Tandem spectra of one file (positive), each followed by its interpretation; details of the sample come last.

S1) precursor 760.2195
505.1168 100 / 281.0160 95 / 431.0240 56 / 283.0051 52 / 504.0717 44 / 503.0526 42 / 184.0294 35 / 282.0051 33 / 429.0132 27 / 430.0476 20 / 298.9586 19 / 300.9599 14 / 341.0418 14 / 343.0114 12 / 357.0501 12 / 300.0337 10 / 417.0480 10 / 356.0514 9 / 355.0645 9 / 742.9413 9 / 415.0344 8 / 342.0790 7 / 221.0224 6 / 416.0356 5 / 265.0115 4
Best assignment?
Reads as siloxane background ion. This scan alone may not settle the call. RT = 1356 s

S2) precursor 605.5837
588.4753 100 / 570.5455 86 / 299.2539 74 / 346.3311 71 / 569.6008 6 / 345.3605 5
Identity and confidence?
Reads as inorganic or metal-containing ion. This scan alone may not settle the call. RT = 1356 s

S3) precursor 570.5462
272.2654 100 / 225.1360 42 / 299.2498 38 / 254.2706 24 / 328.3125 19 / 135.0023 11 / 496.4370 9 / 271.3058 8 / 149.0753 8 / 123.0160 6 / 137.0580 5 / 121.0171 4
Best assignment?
Best ion formula, uncertain: C35H72NO4+. This scan alone may not settle the call. Some main peaks are unassigned, so the spectrum may be mixed. RT = 1357 s

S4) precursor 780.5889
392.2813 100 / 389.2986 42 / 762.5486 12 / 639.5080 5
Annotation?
Best ion formula, uncertain: C45H83NO7P+. RT = 1360 s

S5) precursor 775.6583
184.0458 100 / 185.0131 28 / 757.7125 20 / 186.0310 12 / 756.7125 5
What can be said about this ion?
Best ion formula, uncertain: C44H90N2O6P+. What was isolated is the M+2 isotope of that ion. RT = 1360 s

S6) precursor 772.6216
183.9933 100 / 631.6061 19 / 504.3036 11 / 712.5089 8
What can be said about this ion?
Best ion formula, uncertain: C44H87NO7P+. This scan alone may not settle the call. RT = 1361 s

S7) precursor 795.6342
612.5698 100 / 736.5618 47 C41H80NNaO6P+ (C3H9N lost) / 146.9819 13 C2H5NaO4P+ / 795.6356 4 precursor
Annotation?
Likely formula C44H89N2O6P ([M+Na]+, ion C44H89N2NaO6P+). Class: Sphingolipids. RT = 1361 s

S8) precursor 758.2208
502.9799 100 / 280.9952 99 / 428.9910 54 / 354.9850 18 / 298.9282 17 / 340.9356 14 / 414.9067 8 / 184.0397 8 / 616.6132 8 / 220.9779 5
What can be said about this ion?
Reads as siloxane background ion. This scan alone may not settle the call. RT = 1362 s

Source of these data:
Sample origin: Homo sapiens
Mass spectrometer: LTQ Velos ETD
Method: LC-MS/MS lipidomics positive mode
Clinical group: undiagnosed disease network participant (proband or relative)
Material: blood plasma
Study: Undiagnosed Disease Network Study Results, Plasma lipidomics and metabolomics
